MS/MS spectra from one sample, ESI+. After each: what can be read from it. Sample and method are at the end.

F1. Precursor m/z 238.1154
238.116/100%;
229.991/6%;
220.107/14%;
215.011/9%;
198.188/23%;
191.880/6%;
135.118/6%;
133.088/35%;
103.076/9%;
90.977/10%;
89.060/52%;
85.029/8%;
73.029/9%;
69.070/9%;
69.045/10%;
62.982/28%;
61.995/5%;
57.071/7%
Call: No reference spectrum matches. No confident formula. Low-mass fragments fit 103.076 C5H11O2+, 89.060 C4H9O2+, 85.029 C4H5O2+, 73.029 C3H5O2+, 69.070 C5H9+, 69.045 C3H5N2+, 57.071 C4H9+. Retention time: 384 s.

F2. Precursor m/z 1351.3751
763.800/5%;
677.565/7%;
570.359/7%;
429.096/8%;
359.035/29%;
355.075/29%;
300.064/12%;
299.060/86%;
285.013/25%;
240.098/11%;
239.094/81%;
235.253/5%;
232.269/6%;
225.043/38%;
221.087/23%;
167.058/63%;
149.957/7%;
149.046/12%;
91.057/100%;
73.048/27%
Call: Likely siloxane background ion. Retention time: 389 s.

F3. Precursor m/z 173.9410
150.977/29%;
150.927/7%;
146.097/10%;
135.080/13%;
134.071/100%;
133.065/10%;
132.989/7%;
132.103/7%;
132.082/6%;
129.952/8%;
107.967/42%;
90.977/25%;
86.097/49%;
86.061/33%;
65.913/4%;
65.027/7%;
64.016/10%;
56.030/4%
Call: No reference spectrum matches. No confident formula. Retention time: 396 s.

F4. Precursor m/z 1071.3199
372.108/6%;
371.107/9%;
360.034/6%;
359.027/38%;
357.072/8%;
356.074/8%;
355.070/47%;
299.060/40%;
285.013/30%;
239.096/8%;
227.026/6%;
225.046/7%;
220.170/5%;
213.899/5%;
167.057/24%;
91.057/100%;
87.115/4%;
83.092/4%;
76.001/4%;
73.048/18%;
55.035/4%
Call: Likely siloxane background ion. Retention time: 408 s.

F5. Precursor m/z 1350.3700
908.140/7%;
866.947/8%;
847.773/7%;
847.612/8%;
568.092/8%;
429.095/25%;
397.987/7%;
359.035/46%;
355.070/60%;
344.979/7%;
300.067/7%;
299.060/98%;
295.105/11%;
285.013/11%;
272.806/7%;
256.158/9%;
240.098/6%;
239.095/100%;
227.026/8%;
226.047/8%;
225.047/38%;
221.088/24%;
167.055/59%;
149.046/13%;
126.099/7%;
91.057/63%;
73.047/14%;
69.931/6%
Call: Likely siloxane background ion. Retention time: 410 s.

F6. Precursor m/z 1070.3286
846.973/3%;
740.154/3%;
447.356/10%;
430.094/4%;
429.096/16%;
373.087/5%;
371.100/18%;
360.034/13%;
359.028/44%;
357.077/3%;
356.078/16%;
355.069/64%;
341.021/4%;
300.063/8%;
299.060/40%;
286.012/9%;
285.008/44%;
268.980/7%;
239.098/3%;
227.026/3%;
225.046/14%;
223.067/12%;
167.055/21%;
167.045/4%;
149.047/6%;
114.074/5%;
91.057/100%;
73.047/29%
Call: Likely siloxane background ion. Retention time: 418 s.

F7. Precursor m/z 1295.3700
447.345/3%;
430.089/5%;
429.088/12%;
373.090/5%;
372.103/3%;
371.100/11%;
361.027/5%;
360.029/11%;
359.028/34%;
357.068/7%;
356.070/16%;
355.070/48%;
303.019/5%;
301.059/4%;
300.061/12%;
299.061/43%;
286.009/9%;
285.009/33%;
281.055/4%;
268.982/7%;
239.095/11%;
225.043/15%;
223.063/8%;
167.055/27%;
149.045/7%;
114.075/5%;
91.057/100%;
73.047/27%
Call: Likely siloxane background ion. Retention time: 424 s.

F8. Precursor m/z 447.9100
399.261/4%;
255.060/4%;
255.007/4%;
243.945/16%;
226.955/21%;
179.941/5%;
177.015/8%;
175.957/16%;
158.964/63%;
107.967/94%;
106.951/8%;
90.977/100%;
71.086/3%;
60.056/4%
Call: Likely inorganic or metal-containing ion. Retention time: 427 s.

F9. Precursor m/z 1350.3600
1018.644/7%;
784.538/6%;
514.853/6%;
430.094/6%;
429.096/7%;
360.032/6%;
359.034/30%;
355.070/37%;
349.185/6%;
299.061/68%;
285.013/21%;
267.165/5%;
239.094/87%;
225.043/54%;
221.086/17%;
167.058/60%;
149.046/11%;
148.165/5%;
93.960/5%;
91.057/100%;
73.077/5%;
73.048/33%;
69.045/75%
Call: Likely siloxane background ion. A better scan would help confirm this. Retention time: 431 s.

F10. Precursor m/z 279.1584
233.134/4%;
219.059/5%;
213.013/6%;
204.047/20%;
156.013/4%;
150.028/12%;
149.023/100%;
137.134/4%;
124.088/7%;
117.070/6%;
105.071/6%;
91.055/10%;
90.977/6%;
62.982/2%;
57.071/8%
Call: [M+H]+ of C16H22O4; a weak lead is Dibutyl phthalate, CCCCOC(=O)c1ccccc1C(=O)OCCCC or something close to it. Class: Benzene and substituted derivatives. Retention time: 450 s.
Assigned peaks: 57.071 = C4H9+; 91.055 = C7H7+; 105.071 = C8H9+; 117.070 = C9H9+; 149.023 = C8H5O3+
Candidates for C16H22O4 [M+H]+, with the chance of each: Dibutyl phthalate, CCCCOC(=O)c1ccccc1C(=O)OCCCC, p=59%; Diisobutyl phthalate, CC(C)COC(=O)c1ccccc1C(=O)OCC(C)C, p=11%; none of these, p=30%

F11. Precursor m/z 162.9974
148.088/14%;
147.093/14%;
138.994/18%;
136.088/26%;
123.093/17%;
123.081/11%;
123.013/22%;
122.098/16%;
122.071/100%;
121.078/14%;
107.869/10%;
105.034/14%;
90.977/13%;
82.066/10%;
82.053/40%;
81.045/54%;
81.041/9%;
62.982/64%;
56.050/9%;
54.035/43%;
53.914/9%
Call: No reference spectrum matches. No confident formula. Retention time: 450 s.

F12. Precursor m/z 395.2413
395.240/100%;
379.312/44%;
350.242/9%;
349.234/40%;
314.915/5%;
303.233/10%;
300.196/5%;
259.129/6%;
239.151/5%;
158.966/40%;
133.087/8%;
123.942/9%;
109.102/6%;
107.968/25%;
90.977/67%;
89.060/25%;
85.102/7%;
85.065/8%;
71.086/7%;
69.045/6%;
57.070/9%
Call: Best ion formula, uncertain: C20H36NaO6+. Retention time: 453 s.

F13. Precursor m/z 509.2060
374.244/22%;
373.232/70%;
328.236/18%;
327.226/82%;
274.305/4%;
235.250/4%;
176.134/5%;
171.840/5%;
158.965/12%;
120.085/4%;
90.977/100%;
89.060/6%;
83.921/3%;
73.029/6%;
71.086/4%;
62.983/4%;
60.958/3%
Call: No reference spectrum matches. No confident formula. Low-mass fragments fit 89.060 C4H9O2+, 73.029 C3H5O2+. Retention time: 456 s.

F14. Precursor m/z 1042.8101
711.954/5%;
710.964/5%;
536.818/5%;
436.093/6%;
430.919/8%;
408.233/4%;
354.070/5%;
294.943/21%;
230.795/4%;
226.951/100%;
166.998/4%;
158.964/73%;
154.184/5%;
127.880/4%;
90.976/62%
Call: Likely salt cluster ion: C15H11O26F6Na14+. Retention time: 459 s.

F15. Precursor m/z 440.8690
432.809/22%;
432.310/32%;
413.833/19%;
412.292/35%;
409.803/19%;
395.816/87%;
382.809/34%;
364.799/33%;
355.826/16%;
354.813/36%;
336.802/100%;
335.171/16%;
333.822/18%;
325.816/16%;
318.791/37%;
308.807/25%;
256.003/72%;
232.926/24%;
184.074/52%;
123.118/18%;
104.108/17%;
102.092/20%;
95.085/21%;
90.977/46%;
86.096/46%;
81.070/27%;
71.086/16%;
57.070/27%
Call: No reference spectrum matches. No confident formula. Low-mass fragments fit 123.118 C9H15+, 104.108 C5H14NO+, 86.096 C5H12N+, 81.070 C6H9+, 71.086 C5H11+, 57.070 C4H9+. Retention time: 462 s.

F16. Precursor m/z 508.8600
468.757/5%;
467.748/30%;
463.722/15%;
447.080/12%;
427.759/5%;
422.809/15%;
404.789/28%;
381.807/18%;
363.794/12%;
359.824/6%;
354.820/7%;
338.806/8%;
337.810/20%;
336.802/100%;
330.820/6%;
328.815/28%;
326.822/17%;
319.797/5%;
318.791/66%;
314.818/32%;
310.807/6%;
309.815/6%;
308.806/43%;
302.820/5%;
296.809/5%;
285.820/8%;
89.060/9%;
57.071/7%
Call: Likely inorganic or metal-containing ion. Retention time: 462 s.

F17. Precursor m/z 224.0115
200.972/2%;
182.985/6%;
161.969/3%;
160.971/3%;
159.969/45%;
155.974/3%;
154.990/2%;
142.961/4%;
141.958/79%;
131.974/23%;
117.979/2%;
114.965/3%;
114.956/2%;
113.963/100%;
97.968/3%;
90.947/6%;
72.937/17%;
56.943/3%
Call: Likely inorganic or metal-containing ion. Retention time: 462 s.

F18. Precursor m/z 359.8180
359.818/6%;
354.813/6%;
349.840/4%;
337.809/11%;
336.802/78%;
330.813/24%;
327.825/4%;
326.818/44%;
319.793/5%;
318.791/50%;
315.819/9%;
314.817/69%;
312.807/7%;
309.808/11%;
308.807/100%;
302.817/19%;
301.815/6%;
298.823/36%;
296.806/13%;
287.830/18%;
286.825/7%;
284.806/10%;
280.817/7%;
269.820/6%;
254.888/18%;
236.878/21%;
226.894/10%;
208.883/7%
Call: Likely inorganic or metal-containing ion. Retention time: 464 s.

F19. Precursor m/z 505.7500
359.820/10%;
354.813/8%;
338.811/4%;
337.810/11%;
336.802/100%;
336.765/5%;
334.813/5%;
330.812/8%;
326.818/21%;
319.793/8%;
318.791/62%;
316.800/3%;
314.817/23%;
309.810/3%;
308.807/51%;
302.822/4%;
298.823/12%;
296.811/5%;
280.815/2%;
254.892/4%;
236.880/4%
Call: Likely inorganic or metal-containing ion. Retention time: 464 s.

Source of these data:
Sample origin: Homo sapiens
Instrument: Q Exactive
Preparation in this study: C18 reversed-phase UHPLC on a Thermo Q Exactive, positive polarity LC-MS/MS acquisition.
Material: feces
Method: C18 RP-UHPLC, positive mode, Q Exactive
Study: ONR HumanStudy
Tags: Sleep
Repository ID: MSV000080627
